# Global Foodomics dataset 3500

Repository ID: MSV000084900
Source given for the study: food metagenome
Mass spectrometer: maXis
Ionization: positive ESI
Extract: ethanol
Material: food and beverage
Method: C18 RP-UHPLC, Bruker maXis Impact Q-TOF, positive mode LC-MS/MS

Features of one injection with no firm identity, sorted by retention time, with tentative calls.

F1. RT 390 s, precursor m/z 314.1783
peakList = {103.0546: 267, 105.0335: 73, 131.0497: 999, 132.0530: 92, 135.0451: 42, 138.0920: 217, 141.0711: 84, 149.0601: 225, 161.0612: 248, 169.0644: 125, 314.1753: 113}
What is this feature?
Ion formula probably C19H24NO3+.
Peaks: 103.0546 = C8H7+ | 105.0335 = C7H5O+ | 131.0497 = C9H7O+ (C10H17NO2 lost) | 135.0451 = C8H7O2+ (C11H17NO lost) | 138.0920 = C8H12NO+ (C11H12O2 lost) | 141.0711 = C11H9+ (C8H15NO3 lost) | 149.0601 = C9H9O2+ (C10H15NO lost) | 161.0612 = C10H9O2+ (C9H15NO lost) | 169.0644 = C12H9O+ (C7H15NO2 lost) | 314.1753 = C19H24NO3+ precursor

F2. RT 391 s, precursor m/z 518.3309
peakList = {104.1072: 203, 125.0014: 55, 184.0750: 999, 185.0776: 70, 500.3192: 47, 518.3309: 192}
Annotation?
Likely formula C26H48NO7P ([M+H]+, ion C26H49NO7P+). Likely class: Glycerophospholipids.
Peaks: 104.1072 = C5H14NO+ | 125.0014 = C2H6O4P+

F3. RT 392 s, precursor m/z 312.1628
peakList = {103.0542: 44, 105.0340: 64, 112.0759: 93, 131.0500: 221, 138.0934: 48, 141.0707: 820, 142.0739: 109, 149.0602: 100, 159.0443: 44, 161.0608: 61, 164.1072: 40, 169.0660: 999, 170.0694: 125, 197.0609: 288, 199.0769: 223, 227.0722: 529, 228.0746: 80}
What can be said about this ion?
Ion formula probably C16H26NO3S+.
Peaks: 103.0542 = C8H7+ | 105.0340 = C7H5O+ | 112.0759 = C6H10NO+ | 131.0500 = C9H7O+ (C7H19NO2S lost) | 141.0707 = C11H9+ (C5H17NO3S lost) | 149.0602 = C9H9O2+ (C7H17NOS lost) | 159.0443 = C10H7O2+ (C6H19NOS lost) | 161.0608 = C10H9O2+ (C6H17NOS lost) | 164.1072 = C10H14NO+ (C6H12O2S lost) | 197.0609 = C10H13O2S+ (C6H13NO lost) | 199.0769 = C10H15O2S+ (C6H11NO lost) | 227.0722 = C11H15O3S+ (C5H11N lost)

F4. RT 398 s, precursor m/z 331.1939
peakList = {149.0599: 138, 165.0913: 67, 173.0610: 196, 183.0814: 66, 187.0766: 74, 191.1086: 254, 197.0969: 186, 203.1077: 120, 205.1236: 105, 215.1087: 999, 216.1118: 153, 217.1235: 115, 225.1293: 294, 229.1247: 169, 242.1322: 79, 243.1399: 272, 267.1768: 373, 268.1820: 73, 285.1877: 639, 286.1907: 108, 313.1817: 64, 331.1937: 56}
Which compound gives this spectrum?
Tentatively Carnosol, CC(C)c1cc2c(c(O)c1O)C13CCCC(C)(C)C1CC2OC3=O or a related isomer (C20H26O4, [M+H]+). Likely class: Prenol lipids. A better scan would help confirm this.
Possible structures for C20H26O4 [M+H]+ (probability): Carnosol, CC(C)c1cc2c(c(O)c1O)C13CCCC(C)(C)C1CC2OC3=O (0.42) | CC(C)c1cc(O)c2c(c1O)C1CC3C(C)(C)CCCC23C(=O)O1 (0.05) | CC(C)c1cc2c(c(O)c1O)C1C3CCC(C)(C)C1CC2OC3=O (0.04) | CC(C)c1cc2c(c(O)c1O)C1(C(=O)O)CCCC3(C)CC31CC2 (0.03) | something else (0.46)
Peaks: 149.0599 = C9H9O2+ (C11H18O2 lost) | 165.0913 = C10H13O2+ (C10H14O2 lost) | 173.0610 = C11H9O2+ (C9H18O2 lost) | 183.0814 = C13H11O+ (C7H16O3 lost) | 187.0766 = C12H11O2+ (C8H16O2 lost) | 191.1086 = C12H15O2+ (C8H12O2 lost) | 197.0969 = C14H13O+ (C6H14O3 lost) | 203.1077 = C13H15O2+ (C7H12O2 lost) | 205.1236 = C13H17O2+ (C7H10O2 lost) | 215.1087 = C14H15O2+ (C6H12O2 lost) | 217.1235 = C14H17O2+ (C6H10O2 lost) | 225.1293 = C16H17O+ (C4H10O3 lost) | 229.1247 = C15H17O2+ (C5H10O2 lost) | 243.1399 = C16H19O2+ (C4H8O2 lost) | 267.1768 = C19H23O+ (CH2O2 + H2O lost) | 285.1877 = C19H25O2+ (CH2O2 lost) | 313.1817 = C20H25O3+ (H2O lost) | 331.1937 = C20H27O4+ precursor

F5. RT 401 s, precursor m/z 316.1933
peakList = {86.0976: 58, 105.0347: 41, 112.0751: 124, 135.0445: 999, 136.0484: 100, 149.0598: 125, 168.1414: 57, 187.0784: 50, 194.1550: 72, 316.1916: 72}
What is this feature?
[M+H]+ of C19H25NO3, probably piperettine, O=C(CCCCC=Cc1ccc2c(c1)OCO2)N1CCCCC1. A better scan would help confirm this.
Possible structures for C19H25NO3 [M+H]+ (probability): piperettine, O=C(CCCCC=Cc1ccc2c(c1)OCO2)N1CCCCC1 (0.71) | something else (0.29)
Peaks: 86.0976 = C5H12N+ from *N1CCCCC1 | 105.0347 = C7H5O+ | 112.0751 = C6H10NO+ from *C(=O)N1CCCCC1 | 135.0445 = C8H7O2+ (C11H19NO lost) | 149.0598 = C9H9O2+ from *C=Cc1ccc2c(c1)OCO2 | 194.1550 = C12H20NO+ from *C=CCCCCC(=O)N1CCCCC1 | 316.1916 = C19H26NO3+ precursor

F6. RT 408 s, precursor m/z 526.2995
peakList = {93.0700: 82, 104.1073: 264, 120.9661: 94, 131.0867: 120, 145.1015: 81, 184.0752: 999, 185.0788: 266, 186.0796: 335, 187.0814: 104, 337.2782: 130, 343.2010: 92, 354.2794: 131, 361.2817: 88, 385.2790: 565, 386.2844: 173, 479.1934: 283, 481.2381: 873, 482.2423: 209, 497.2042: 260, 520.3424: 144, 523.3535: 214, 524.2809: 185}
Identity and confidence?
The ion is C27H45NO7P+. A better scan would help confirm this.
Peaks: 93.0700 = C7H9+ | 104.1073 = C5H14NO+ | 131.0867 = C10H11+ | 145.1015 = C11H13+ | 343.2010 = C18H32O4P+ (C9H13NO3 lost) | 481.2381 = C25H38O7P+ (C2H7N lost)

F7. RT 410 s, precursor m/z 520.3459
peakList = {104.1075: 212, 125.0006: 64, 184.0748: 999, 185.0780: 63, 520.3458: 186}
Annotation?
Likely formula C26H50NO7P ([M+H]+, ion C26H51NO7P+).
Peaks: 104.1075 = C5H14NO+ | 125.0006 = C2H6O4P+

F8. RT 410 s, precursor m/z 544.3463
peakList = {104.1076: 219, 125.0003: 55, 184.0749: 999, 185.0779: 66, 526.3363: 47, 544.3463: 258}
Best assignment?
Probably LPC 20:4, C28H50NO7P, as [M+H]+.
Peaks: 104.1076 = C5H14NO+ | 125.0003 = C2H6O4P+

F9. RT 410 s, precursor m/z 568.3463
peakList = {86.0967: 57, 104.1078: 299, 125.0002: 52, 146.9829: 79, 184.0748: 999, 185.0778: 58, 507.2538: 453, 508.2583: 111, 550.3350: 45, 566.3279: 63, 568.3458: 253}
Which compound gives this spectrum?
Tentatively the lipid LPC 22:6 (C30H50NO7P, [M+H]+).
Peaks: 86.0967 = C5H12N+ | 104.1078 = C5H14NO+ | 125.0002 = C2H6O4P+ | 146.9829 = C4H4O4P+ | 550.3350 = C30H49NO6P+ (H2O lost) | 568.3458 = C30H51NO7P+ precursor

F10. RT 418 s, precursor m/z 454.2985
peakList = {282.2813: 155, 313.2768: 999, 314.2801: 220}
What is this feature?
Probably LPE 16:0, C21H44NO7P, as [M+H]+.
Peaks: 282.2813 = C18H36NO+ (C3H9O6P lost) | 313.2768 = C19H37O3+ (C2H8NO4P lost)

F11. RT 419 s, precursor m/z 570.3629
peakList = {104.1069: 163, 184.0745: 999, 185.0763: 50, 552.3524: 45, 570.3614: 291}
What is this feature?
Ion formula probably C30H53NO7P+. A better scan would help confirm this.
Peaks: 104.1069 = C5H14NO+ | 570.3614 = C30H53NO7P+ precursor

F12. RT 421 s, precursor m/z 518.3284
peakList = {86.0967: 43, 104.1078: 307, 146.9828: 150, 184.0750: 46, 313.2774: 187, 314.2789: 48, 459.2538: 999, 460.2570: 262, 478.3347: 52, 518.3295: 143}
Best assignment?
The ion is C24H50NNaO7P+.

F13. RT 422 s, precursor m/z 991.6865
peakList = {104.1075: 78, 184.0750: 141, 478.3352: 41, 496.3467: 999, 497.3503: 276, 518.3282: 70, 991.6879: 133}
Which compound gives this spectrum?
Tentatively the lipid LPC 16:0 (C24H50NO7P, [2M+H]+). Another ion of the same compound would help confirm this.
Peaks: 104.1075 = C5H14NO+

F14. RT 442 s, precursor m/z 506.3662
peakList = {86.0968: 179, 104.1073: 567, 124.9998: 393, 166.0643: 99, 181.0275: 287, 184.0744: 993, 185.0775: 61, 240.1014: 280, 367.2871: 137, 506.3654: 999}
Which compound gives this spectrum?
Tentatively the lipid LPC O-18:2 (C26H52NO6P, [M+H]+).
Peaks: 86.0968 = C5H12N+ | 104.1073 = C5H14NO+ | 124.9998 = C2H6O4P+ | 506.3654 = C26H53NO6P+ precursor

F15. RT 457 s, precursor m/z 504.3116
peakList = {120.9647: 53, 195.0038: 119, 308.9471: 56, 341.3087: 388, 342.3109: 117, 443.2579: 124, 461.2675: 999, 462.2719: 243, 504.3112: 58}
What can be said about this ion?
Tentatively the lipid LPE 18:0 (C23H48NO7P, [M+Na]+). A better scan would help confirm this.
Peaks: 341.3087 = C21H41O3+ (C2H7NNaO4P lost) | 443.2579 = C21H41NaO6P+ (C2H7NO lost) | 461.2675 = C21H43NaO7P+ (C2H5N lost) | 504.3112 = C23H48NNaO7P+ precursor

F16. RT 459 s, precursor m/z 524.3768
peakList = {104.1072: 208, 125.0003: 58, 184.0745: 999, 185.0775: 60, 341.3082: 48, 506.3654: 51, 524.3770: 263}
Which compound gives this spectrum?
The ion is C26H55NO7P+. A better scan would help confirm this.
Peaks: 104.1072 = C5H14NO+ | 125.0003 = C2H6O4P+ | 506.3654 = C26H53NO6P+ (H2O lost)

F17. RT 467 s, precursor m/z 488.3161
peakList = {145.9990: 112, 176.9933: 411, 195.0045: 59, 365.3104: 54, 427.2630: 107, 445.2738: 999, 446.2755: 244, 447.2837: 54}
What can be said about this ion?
Probably LPE O-18:1, C23H48NO6P, as [M+Na]+.
Peaks: 427.2630 = C21H41NaO5P+ (C2H7NO lost) | 445.2738 = C21H43NaO6P+ (C2H5N lost)

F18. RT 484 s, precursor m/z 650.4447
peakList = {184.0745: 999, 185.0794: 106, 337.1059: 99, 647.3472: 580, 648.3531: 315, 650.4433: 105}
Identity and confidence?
Likely formula C33H64NO9P ([M+H]+, ion C33H65NO9P+).

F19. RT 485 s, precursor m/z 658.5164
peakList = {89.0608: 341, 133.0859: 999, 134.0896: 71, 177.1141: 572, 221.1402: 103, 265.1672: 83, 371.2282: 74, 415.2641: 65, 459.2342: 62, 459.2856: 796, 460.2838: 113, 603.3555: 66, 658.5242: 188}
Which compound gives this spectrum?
Ion formula probably C33H72NO11+.
Peaks: 89.0608 = C4H9O2+ | 133.0859 = C6H13O3+ | 371.2282 = C16H35O9+

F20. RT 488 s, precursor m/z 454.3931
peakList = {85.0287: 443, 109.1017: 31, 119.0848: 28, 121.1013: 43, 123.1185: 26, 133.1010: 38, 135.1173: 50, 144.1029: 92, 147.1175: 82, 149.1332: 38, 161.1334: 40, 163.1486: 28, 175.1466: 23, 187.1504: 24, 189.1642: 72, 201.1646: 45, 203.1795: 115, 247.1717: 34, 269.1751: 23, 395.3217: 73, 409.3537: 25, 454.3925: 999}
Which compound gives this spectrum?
Ion formula probably C27H52NO4+.
Peaks: 85.0287 = C4H5O2+ | 109.1017 = C8H13+ | 119.0848 = C9H11+ | 121.1013 = C9H13+ | 123.1185 = C9H15+ | 133.1010 = C10H13+ | 135.1173 = C10H15+ | 144.1029 = C7H14NO2+ | 147.1175 = C11H15+ | 149.1332 = C11H17+ | 161.1334 = C12H17+ | 163.1486 = C12H19+ | 175.1466 = C13H19+ | 189.1642 = C14H21+ | 201.1646 = C15H21+ | 203.1795 = C15H23+ | 247.1717 = C16H23O2+ | 269.1751 = C15H25O4+ (C12H27N lost) | 454.3925 = C27H52NO4+ precursor

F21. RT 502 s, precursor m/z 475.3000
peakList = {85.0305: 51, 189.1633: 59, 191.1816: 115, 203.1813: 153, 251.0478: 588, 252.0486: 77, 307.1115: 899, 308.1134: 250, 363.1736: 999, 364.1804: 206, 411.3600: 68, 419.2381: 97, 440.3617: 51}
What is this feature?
Likely formula C28H43O4P ([M+H]+, ion C28H44O4P+). Likely class: Organic phosphoric acids and derivatives.
Possible structures for C28H43O4P [M+H]+ (probability): bis(2,4-ditert-butylphenyl) hydrogen phosphate, CC(C)(C)c1ccc(OP(=O)(O)Oc2ccc(C(C)(C)C)cc2C(C)(C)C)c(C(C)(C)C)c1 (0.30) | bis(2,6-ditert-butylphenyl) hydrogen phosphate, CC(C)(C)c1cccc(C(C)(C)C)c1OP(=O)(O)Oc1c(C(C)(C)C)cccc1C(C)(C)C (0.07) | CC(C)(C)CC(C)(C)c1ccc(OP(=O)(O)Oc2ccc(C(C)(C)CC(C)(C)C)cc2)cc1 (0.04) | bis(3,5-ditert-butylphenyl) hydrogen phosphate, CC(C)(C)c1cc(OP(=O)(O)Oc2cc(C(C)(C)C)cc(C(C)(C)C)c2)cc(C(C)(C)C)c1 (0.03) | something else (0.56)
Peaks: 189.1633 = C14H21+ | 203.1813 = C15H23+ | 307.1115 = C16H20O4P+ (C12H24 lost) | 363.1736 = C20H28O4P+ (C8H16 lost) | 419.2381 = C24H36O4P+ (C4H8 lost)

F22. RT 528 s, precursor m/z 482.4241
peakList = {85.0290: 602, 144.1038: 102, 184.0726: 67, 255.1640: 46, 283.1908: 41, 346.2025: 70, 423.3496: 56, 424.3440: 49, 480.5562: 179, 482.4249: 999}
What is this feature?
Ion formula probably C29H56NO4+.
Peaks: 85.0290 = C4H5O2+ | 283.1908 = C16H27O4+ (C13H29N lost) | 423.3496 = C26H47O4+ (C3H9N lost) | 424.3440 = C25H46NO4+ (C4H10 lost) | 482.4249 = C29H56NO4+ precursor
